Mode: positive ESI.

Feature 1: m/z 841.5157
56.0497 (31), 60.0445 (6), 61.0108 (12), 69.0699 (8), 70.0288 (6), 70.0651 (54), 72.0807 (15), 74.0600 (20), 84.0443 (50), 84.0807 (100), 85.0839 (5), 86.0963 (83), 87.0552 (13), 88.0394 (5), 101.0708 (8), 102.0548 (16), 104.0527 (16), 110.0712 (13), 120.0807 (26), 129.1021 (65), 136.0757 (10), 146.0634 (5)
Small ions: 136.0757 C8H10NO+, 129.1021 C6H13N2O+, 120.0807 C8H10N+, 110.0712 C5H8N3+, 102.0548 C4H8NO2+, 101.0708 C4H9N2O+, 87.0552 C3H7N2O+, 86.0963 C5H12N+, 84.0807 C5H10N+, 84.0443 C4H6NO+, 74.0600 C3H8NO+, 72.0807 C4H10N+, 70.0651 C4H8N+, 70.0288 C3H4NO+, 69.0699 C5H9+, 60.0445 C2H6NO+, 56.0497 C3H6N+. Possible markers: 120.0807 (phenylalanine immonium), 86.0963 (leucine or isoleucine immonium), 84.0807 (lysine or pipecolate immonium). Elutes at 4.7 min.

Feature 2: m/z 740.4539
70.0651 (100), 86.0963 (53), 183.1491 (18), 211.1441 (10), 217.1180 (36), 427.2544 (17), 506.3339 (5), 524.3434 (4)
Tentatively CCC(C)C(NC(=O)C1CCCN1C(=O)C(NC(=O)C1CCCN1C(=O)C(NC(=O)C(N)CO)C(C)CC)C(C)O)C(=O)NC(CC(C)C)C(=O)O or a related isomer (C35H61N7O10, [M+H]+). Likely class: Polypeptides. Estimated probability 0.50. Elutes at 4.7 min.
Peak formulas, by exact mass: m/z 70.0651 C4H8N+ | m/z 86.0963 C5H12N+ | m/z 183.1491 C10H19N2O+ | m/z 211.1441 C11H19N2O2+ | m/z 217.1180 C9H17N2O4+

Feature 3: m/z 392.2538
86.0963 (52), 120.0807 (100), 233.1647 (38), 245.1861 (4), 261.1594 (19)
Tentatively Phe-Leu-Ile, CCC(C)C(NC(=O)C(CC(C)C)NC(=O)C(N)Cc1ccccc1)C(=O)O or a related isomer (C21H33N3O4, [M+H]+). Likely class: Polypeptides. Estimated probability 0.52. Elutes at 4.7 min.
Peak formulas, by exact mass: m/z 86.0963 C5H12N+ | m/z 120.0807 C8H10N+ | m/z 233.1647 C14H21N2O+ | m/z 245.1861 C12H25N2O3+ | m/z 261.1594 C15H21N2O2+

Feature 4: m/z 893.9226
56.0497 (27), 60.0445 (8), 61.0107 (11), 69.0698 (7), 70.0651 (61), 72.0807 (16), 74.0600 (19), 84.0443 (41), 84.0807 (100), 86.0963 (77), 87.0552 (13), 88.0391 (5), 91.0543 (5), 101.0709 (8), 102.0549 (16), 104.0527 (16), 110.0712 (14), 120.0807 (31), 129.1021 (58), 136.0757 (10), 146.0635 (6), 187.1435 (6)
Small ions: 136.0757 C8H10NO+, 129.1021 C6H13N2O+, 120.0807 C8H10N+, 110.0712 C5H8N3+, 102.0549 C4H8NO2+, 101.0709 C4H9N2O+, 91.0543 C7H7+, 87.0552 C3H7N2O+, 86.0963 C5H12N+, 84.0807 C5H10N+, 84.0443 C4H6NO+, 74.0600 C3H8NO+, 72.0807 C4H10N+, 70.0651 C4H8N+, 69.0698 C5H9+, 60.0445 C2H6NO+, 56.0497 C3H6N+. Possible markers: 120.0807 (phenylalanine immonium), 86.0963 (leucine or isoleucine immonium), 84.0807 (lysine or pipecolate immonium). Elutes at 4.7 min.

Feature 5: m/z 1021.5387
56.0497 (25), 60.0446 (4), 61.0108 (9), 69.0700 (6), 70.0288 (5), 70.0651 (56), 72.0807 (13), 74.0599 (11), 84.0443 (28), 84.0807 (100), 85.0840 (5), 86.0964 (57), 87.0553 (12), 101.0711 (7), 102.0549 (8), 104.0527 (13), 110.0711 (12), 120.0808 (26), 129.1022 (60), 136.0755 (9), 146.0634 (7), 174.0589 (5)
Small ions: 136.0755 C8H10NO+, 129.1022 C6H13N2O+, 120.0808 C8H10N+, 110.0711 C5H8N3+, 102.0549 C4H8NO2+, 101.0711 C4H9N2O+, 87.0553 C3H7N2O+, 86.0964 C5H12N+, 84.0807 C5H10N+, 84.0443 C4H6NO+, 74.0599 C3H8NO+, 72.0807 C4H10N+, 70.0651 C4H8N+, 70.0288 C3H4NO+, 69.0700 C5H9+, 56.0497 C3H6N+. Possible markers: 120.0808 (phenylalanine immonium), 86.0964 (leucine or isoleucine immonium), 84.0807 (lysine or pipecolate immonium). Elutes at 4.7 min.

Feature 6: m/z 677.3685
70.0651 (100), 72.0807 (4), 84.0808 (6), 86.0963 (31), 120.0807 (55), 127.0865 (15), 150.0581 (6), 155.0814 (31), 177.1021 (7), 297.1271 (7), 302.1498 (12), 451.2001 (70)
Best ion formula, uncertain: C33H53N6O7S+. Estimated probability 0.62. Elutes at 4.7 min.
Peak formulas, by exact mass: m/z 70.0651 C4H8N+ | m/z 72.0807 C4H10N+ | m/z 84.0808 C5H10N+ | m/z 86.0963 C5H12N+ | m/z 120.0807 C8H10N+ | m/z 127.0865 C6H11N2O+ | m/z 150.0581 C5H12NO2S+ | m/z 155.0814 C7H11N2O2+ | m/z 177.1021 C10H13N2O+ | m/z 451.2001 C21H31N4O5S+

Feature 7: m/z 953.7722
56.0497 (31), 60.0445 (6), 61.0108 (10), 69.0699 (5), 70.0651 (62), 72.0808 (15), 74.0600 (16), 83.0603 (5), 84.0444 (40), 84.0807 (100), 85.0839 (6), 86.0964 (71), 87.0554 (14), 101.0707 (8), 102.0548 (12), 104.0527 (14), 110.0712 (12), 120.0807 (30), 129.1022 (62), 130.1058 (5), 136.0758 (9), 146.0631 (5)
Small ions: 136.0758 C8H10NO+, 129.1022 C6H13N2O+, 120.0807 C8H10N+, 110.0712 C5H8N3+, 102.0548 C4H8NO2+, 101.0707 C4H9N2O+, 87.0554 C3H7N2O+, 86.0964 C5H12N+, 84.0807 C5H10N+, 84.0444 C4H6NO+, 83.0603 C4H7N2+, 74.0600 C3H8NO+, 72.0808 C4H10N+, 70.0651 C4H8N+, 69.0699 C5H9+, 60.0445 C2H6NO+, 56.0497 C3H6N+. Possible markers: 120.0807 (phenylalanine immonium), 86.0964 (leucine or isoleucine immonium), 84.0807 (lysine or pipecolate immonium). Elutes at 4.7 min.

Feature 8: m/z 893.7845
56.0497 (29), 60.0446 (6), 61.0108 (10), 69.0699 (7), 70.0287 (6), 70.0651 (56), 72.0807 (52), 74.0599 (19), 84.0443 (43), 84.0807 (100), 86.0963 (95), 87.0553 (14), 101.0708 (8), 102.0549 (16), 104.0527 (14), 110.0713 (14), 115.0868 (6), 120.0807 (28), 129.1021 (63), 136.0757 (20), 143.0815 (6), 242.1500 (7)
Small ions: 143.0815 C6H11N2O2+, 136.0757 C8H10NO+, 129.1021 C6H13N2O+, 120.0807 C8H10N+, 115.0868 C5H11N2O+, 110.0713 C5H8N3+, 102.0549 C4H8NO2+, 101.0708 C4H9N2O+, 87.0553 C3H7N2O+, 86.0963 C5H12N+, 84.0807 C5H10N+, 84.0443 C4H6NO+, 74.0599 C3H8NO+, 72.0807 C4H10N+, 70.0651 C4H8N+, 70.0287 C3H4NO+, 69.0699 C5H9+, 60.0446 C2H6NO+, 56.0497 C3H6N+. Possible markers: 136.0757 (tyrosine immonium), 120.0807 (phenylalanine immonium), 86.0963 (leucine or isoleucine immonium). Elutes at 4.7 min.

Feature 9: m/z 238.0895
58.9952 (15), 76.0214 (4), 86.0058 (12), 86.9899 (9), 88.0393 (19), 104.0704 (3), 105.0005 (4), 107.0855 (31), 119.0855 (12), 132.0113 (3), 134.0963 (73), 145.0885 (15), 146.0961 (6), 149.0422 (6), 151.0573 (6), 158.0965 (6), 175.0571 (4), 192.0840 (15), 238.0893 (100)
Tentatively 2-(3,4-dimethylphenyl)-1,3-thiazolidine-4-carboxylic acid, Cc1ccc(C2NC(C(=O)O)CS2)cc1C or a related isomer (C12H15NO2S, [M+H]+). Likely class: Carboxylic acids and derivatives. Estimated probability 0.51. Elutes at 4.8 min.
Peak formulas, by exact mass: m/z 58.9952 C2H3S+ | m/z 76.0214 C2H6NS+ | m/z 86.0058 C3H4NS+ | m/z 86.9899 C3H3OS+ | m/z 88.0393 C3H6NO2+ | m/z 104.0704 C4H10NO2+ | m/z 105.0005 C3H5O2S+ | m/z 107.0855 C8H11+ | m/z 119.0855 C9H11+ | m/z 132.0113 C4H6NO2S+ | m/z 134.0963 C9H12N+ | m/z 145.0885 C10H11N+• | m/z 146.0961 C10H12N+ | m/z 149.0422 C9H9S+ | m/z 151.0573 C9H11S+ | m/z 158.0965 C11H12N+ | m/z 175.0571 C11H11S+ | m/z 192.0840 C11H14NS+ | m/z 238.0893 C12H16NO2S+ precursor
Possible structures for C12H15NO2S [M+H]+ (probability): 0.30 2-(3,5-dimethylphenyl)-1,3-thiazolidine-4-carboxylic acid, Cc1cc(C)cc(C2NC(C(=O)O)CS2)c1 | 0.27 2-(3,4-dimethylphenyl)-1,3-thiazolidine-4-carboxylic acid, Cc1ccc(C2NC(C(=O)O)CS2)cc1C | 0.03 2-(2,5-dimethylphenyl)-1,3-thiazolidine-4-carboxylic acid, Cc1ccc(C)c(C2NC(C(=O)O)CS2)c1 | 0.40 other

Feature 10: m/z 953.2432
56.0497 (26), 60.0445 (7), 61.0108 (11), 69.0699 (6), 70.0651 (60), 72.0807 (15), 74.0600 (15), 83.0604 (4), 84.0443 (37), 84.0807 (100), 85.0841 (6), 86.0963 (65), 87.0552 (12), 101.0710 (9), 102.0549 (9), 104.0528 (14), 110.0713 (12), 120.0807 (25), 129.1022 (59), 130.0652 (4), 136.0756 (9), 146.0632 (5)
Small ions: 136.0756 C8H10NO+, 129.1022 C6H13N2O+, 120.0807 C8H10N+, 110.0713 C5H8N3+, 102.0549 C4H8NO2+, 101.0710 C4H9N2O+, 87.0552 C3H7N2O+, 86.0963 C5H12N+, 84.0807 C5H10N+, 84.0443 C4H6NO+, 74.0600 C3H8NO+, 72.0807 C4H10N+, 70.0651 C4H8N+, 69.0699 C5H9+, 60.0445 C2H6NO+, 56.0497 C3H6N+. Possible markers: 120.0807 (phenylalanine immonium), 86.0963 (leucine or isoleucine immonium), 84.0807 (lysine or pipecolate immonium). Elutes at 4.8 min.

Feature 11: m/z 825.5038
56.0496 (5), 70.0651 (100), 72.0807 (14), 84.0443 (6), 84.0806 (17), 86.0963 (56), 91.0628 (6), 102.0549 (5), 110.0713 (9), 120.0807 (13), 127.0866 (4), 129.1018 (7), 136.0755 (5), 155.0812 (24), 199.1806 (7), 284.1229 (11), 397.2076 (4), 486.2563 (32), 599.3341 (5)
Best ion formula, uncertain: C39H69N8O11+. A better scan would help confirm this. Estimated probability 0.65. Elutes at 4.8 min.
Peak formulas, by exact mass: m/z 56.0496 C3H6N+ | m/z 70.0651 C4H8N+ | m/z 72.0807 C4H10N+ | m/z 84.0443 C4H6NO+ | m/z 84.0806 C5H10N+ | m/z 86.0963 C5H12N+ | m/z 102.0549 C4H8NO2+ | m/z 110.0713 C5H8N3+ | m/z 120.0807 C8H10N+ | m/z 127.0866 C6H11N2O+ | m/z 129.1018 C6H13N2O+ | m/z 136.0755 C8H10NO+ | m/z 155.0812 C7H11N2O2+ | m/z 199.1806 C11H23N2O+ | m/z 486.2563 C21H36N5O8+ | m/z 599.3341 C22H47N8O11+

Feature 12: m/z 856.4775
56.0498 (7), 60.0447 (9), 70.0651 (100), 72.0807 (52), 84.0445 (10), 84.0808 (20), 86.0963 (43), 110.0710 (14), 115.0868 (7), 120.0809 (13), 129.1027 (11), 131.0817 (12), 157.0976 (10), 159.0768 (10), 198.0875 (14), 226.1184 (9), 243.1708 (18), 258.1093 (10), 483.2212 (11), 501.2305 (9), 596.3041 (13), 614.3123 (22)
Small ions: 159.0768 C6H11N2O3+, 157.0976 C7H13N2O2+, 131.0817 C5H11N2O2+, 129.1027 C6H13N2O+, 120.0809 C8H10N+, 115.0868 C5H11N2O+, 110.0710 C5H8N3+, 86.0963 C5H12N+, 84.0808 C5H10N+, 84.0445 C4H6NO+, 72.0807 C4H10N+, 70.0651 C4H8N+, 60.0447 C2H6NO+, 56.0498 C3H6N+. Possible markers: 86.0963 (leucine or isoleucine immonium), 84.0808 (lysine or pipecolate immonium), 70.0651 (proline immonium). Elutes at 4.8 min.

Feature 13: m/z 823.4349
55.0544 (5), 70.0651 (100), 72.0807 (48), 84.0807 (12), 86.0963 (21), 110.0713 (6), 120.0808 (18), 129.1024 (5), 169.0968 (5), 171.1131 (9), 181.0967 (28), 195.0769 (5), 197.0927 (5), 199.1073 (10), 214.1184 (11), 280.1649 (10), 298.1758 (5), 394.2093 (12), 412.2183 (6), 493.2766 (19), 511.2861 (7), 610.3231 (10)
C41H59N8O10+; most likely C41H58N8O10 as [M+H]+. No structure assigned. Estimated probability 0.83. Elutes at 4.8 min.
Peak formulas, by exact mass: m/z 55.0544 C4H7+ | m/z 70.0651 C4H8N+ | m/z 72.0807 C4H10N+ | m/z 84.0807 C5H10N+ | m/z 86.0963 C5H12N+ | m/z 110.0713 C5H8N3+ | m/z 120.0808 C8H10N+ | m/z 129.1024 C6H13N2O+ | m/z 169.0968 C8H13N2O2+ | m/z 171.1131 C8H15N2O2+ | m/z 181.0967 C9H13N2O2+ | m/z 195.0769 C9H11N2O3+ | m/z 197.0927 C9H13N2O3+ | m/z 199.1073 C9H15N2O3+ | m/z 214.1184 C9H16N3O3+ | m/z 280.1649 C14H22N3O3+ | m/z 298.1758 C14H24N3O4+ | m/z 511.2861 C23H39N6O7+ | m/z 610.3231 C32H44N5O7+

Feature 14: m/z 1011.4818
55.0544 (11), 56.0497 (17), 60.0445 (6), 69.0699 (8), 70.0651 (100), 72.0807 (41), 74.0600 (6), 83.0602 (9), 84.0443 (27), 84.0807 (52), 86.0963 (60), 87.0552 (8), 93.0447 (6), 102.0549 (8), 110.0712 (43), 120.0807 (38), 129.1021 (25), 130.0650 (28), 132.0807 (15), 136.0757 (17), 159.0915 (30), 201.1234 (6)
Best ion formula, uncertain: C47H72KN8O14+. Another ion of the same compound would help confirm this. Estimated probability 0.62. Elutes at 4.8 min.
Peak formulas, by exact mass: m/z 55.0544 C4H7+ | m/z 56.0497 C3H6N+ | m/z 60.0445 C2H6NO+ | m/z 69.0699 C5H9+ | m/z 70.0651 C4H8N+ | m/z 72.0807 C4H10N+ | m/z 74.0600 C3H8NO+ | m/z 83.0602 C4H7N2+ | m/z 84.0443 C4H6NO+ | m/z 84.0807 C5H10N+ | m/z 86.0963 C5H12N+ | m/z 87.0552 C3H7N2O+ | m/z 93.0447 C5H5N2+ | m/z 102.0549 C4H8NO2+ | m/z 110.0712 C5H8N3+ | m/z 120.0807 C8H10N+ | m/z 129.1021 C6H13N2O+ | m/z 130.0650 C9H8N+ | m/z 132.0807 C9H10N+ | m/z 136.0757 C8H10NO+ | m/z 159.0915 C10H11N2+ | m/z 201.1234 C9H17N2O3+

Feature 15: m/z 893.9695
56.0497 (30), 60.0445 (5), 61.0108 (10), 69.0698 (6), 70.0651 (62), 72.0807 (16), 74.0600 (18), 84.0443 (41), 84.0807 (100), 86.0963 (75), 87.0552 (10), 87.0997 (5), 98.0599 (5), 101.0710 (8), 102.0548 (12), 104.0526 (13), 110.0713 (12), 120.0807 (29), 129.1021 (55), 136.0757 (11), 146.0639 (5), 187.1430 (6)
Small ions: 136.0757 C8H10NO+, 129.1021 C6H13N2O+, 120.0807 C8H10N+, 110.0713 C5H8N3+, 102.0548 C4H8NO2+, 101.0710 C4H9N2O+, 87.0552 C3H7N2O+, 86.0963 C5H12N+, 84.0807 C5H10N+, 84.0443 C4H6NO+, 74.0600 C3H8NO+, 72.0807 C4H10N+, 70.0651 C4H8N+, 69.0698 C5H9+, 56.0497 C3H6N+. Possible markers: 120.0807 (phenylalanine immonium), 86.0963 (leucine or isoleucine immonium), 84.0807 (lysine or pipecolate immonium). Elutes at 4.8 min.

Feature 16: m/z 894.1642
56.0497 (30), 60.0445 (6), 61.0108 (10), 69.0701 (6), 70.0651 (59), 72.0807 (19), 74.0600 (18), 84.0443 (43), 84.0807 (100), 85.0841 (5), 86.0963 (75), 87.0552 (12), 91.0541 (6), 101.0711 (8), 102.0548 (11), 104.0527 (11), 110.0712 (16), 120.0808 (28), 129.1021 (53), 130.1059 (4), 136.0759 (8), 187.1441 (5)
Small ions: 136.0759 C8H10NO+, 129.1021 C6H13N2O+, 120.0808 C8H10N+, 110.0712 C5H8N3+, 102.0548 C4H8NO2+, 101.0711 C4H9N2O+, 91.0541 C7H7+, 87.0552 C3H7N2O+, 86.0963 C5H12N+, 84.0807 C5H10N+, 84.0443 C4H6NO+, 74.0600 C3H8NO+, 72.0807 C4H10N+, 70.0651 C4H8N+, 69.0701 C5H9+, 60.0445 C2H6NO+, 56.0497 C3H6N+. Possible markers: 120.0808 (phenylalanine immonium), 110.0712 (histidine immonium), 86.0963 (leucine or isoleucine immonium). Elutes at 4.8 min.

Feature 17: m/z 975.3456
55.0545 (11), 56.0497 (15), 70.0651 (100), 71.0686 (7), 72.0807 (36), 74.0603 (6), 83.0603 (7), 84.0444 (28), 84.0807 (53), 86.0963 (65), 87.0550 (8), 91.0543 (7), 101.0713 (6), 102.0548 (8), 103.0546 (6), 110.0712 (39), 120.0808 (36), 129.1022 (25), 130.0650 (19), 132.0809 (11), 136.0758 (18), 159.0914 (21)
Small ions: 159.0914 C10H11N2+, 136.0758 C8H10NO+, 132.0809 C9H10N+, 130.0650 C9H8N+, 129.1022 C6H13N2O+, 120.0808 C8H10N+, 110.0712 C5H8N3+, 103.0546 C8H7+, 102.0548 C4H8NO2+, 101.0713 C4H9N2O+, 91.0543 C7H7+, 87.0550 C3H7N2O+, 86.0963 C5H12N+, 84.0807 C5H10N+, 84.0444 C4H6NO+, 83.0603 C4H7N2+, 74.0603 C3H8NO+, 72.0807 C4H10N+, 70.0651 C4H8N+, 56.0497 C3H6N+, 55.0545 C4H7+. Possible markers: 159.0914 (tryptophan immonium), 136.0758 (tyrosine immonium), 130.0650 (indole methylene). Elutes at 4.8 min.

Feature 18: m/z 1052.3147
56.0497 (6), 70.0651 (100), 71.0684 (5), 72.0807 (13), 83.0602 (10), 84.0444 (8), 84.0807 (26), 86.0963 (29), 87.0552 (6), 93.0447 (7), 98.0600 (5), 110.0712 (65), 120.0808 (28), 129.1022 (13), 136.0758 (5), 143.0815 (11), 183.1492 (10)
Small ions: 143.0815 C6H11N2O2+, 136.0758 C8H10NO+, 129.1022 C6H13N2O+, 120.0808 C8H10N+, 110.0712 C5H8N3+, 93.0447 C5H5N2+, 87.0552 C3H7N2O+, 86.0963 C5H12N+, 84.0807 C5H10N+, 84.0444 C4H6NO+, 83.0602 C4H7N2+, 72.0807 C4H10N+, 70.0651 C4H8N+, 56.0497 C3H6N+. Possible markers: 120.0808 (phenylalanine immonium), 110.0712 (histidine immonium), 86.0963 (leucine or isoleucine immonium). Elutes at 4.8 min.

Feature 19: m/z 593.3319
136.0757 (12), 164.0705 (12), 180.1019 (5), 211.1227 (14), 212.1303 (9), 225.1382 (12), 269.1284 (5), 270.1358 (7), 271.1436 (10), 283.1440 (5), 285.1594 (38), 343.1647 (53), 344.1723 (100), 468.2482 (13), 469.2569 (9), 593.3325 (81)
C33H45N4O6+; most likely C33H44N4O6 as [M+H]+. No structure assigned. Likely class: Tetrapyrroles and derivatives. Estimated probability 0.74. Elutes at 4.9 min.
Peak formulas, by exact mass: m/z 136.0757 C8H10NO+ | m/z 164.0705 C9H10NO2+ | m/z 180.1019 C10H14NO2+ | m/z 211.1227 C14H15N2+ | m/z 225.1382 C15H17N2+ | m/z 269.1284 C16H17N2O2+ | m/z 271.1436 C16H19N2O2+ | m/z 283.1440 C17H19N2O2+ | m/z 285.1594 C17H21N2O2+ | m/z 343.1647 C19H23N2O4+ | m/z 344.1723 C19H24N2O4+• | m/z 468.2482 C26H34N3O5+ | m/z 593.3325 C33H45N4O6+ precursor
Possible structures for C33H44N4O6 [M+H]+ (probability): 0.17 CCC1=C(C)C(CC2=NC(=Cc3[nH]c(CC4NC(=O)C(C)C4CC)c(C)c3CCC(=O)O)C(CCC(=O)O)=C2C)NC1=O (in silico) | 0.83 other

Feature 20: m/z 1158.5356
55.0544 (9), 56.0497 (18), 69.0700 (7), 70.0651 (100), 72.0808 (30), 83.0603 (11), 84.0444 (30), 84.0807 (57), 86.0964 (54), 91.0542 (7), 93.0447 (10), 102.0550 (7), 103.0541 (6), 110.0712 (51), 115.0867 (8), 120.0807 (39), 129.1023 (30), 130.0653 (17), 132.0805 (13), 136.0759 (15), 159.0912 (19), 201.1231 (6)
Small ions: 159.0912 C10H11N2+, 136.0759 C8H10NO+, 132.0805 C9H10N+, 130.0653 C9H8N+, 129.1023 C6H13N2O+, 120.0807 C8H10N+, 115.0867 C5H11N2O+, 110.0712 C5H8N3+, 103.0541 C8H7+, 102.0550 C4H8NO2+, 93.0447 C5H5N2+, 91.0542 C7H7+, 86.0964 C5H12N+, 84.0807 C5H10N+, 84.0444 C4H6NO+, 83.0603 C4H7N2+, 72.0808 C4H10N+, 70.0651 C4H8N+, 69.0700 C5H9+, 56.0497 C3H6N+, 55.0544 C4H7+. Possible markers: 159.0912 (tryptophan immonium), 136.0759 (tyrosine immonium), 130.0653 (indole methylene). Elutes at 4.9 min.

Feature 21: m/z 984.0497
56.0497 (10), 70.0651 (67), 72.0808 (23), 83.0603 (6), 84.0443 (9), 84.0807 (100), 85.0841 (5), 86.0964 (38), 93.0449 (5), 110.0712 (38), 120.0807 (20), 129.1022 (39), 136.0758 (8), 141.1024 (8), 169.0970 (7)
Small ions: 169.0970 C8H13N2O2+, 141.1024 C7H13N2O+, 136.0758 C8H10NO+, 129.1022 C6H13N2O+, 120.0807 C8H10N+, 110.0712 C5H8N3+, 86.0964 C5H12N+, 84.0807 C5H10N+, 84.0443 C4H6NO+, 83.0603 C4H7N2+, 72.0808 C4H10N+, 70.0651 C4H8N+, 56.0497 C3H6N+. Possible markers: 120.0807 (phenylalanine immonium), 110.0712 (histidine immonium), 86.0964 (leucine or isoleucine immonium). Elutes at 4.9 min.

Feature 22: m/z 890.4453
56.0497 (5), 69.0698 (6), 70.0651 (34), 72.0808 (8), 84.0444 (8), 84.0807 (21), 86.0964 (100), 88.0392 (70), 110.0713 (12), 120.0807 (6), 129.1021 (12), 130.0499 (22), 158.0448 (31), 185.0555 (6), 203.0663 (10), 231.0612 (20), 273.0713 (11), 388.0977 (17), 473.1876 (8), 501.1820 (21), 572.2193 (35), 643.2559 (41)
Best ion formula, uncertain: C37H64N9O16+. Estimated probability 0.69. Elutes at 4.9 min.
Peak formulas, by exact mass: m/z 56.0497 C3H6N+ | m/z 69.0698 C5H9+ | m/z 70.0651 C4H8N+ | m/z 72.0808 C4H10N+ | m/z 84.0444 C4H6NO+ | m/z 84.0807 C5H10N+ | m/z 86.0964 C5H12N+ | m/z 88.0392 C3H6NO2+ | m/z 110.0713 C5H8N3+ | m/z 120.0807 C8H10N+ | m/z 129.1021 C6H13N2O+ | m/z 130.0499 C5H8NO3+ | m/z 158.0448 C6H8NO4+ | m/z 185.0555 C7H9N2O4+ | m/z 203.0663 C7H11N2O5+ | m/z 231.0612 C8H11N2O6+ | m/z 273.0713 C10H13N2O7+ | m/z 643.2559 C26H39N6O13+

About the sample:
Source: Mus musculus
Instrument: Q Exactive
Study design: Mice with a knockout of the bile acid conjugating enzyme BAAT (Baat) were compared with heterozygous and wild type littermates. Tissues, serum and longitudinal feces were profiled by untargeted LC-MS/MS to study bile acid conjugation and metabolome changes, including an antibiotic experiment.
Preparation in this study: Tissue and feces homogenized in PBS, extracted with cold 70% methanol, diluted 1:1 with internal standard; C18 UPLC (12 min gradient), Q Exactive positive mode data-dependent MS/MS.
This injection: genotype: Baat knockout; extract: 70% methanol; material: feces
Title: BAAT knockout mouse metabolome
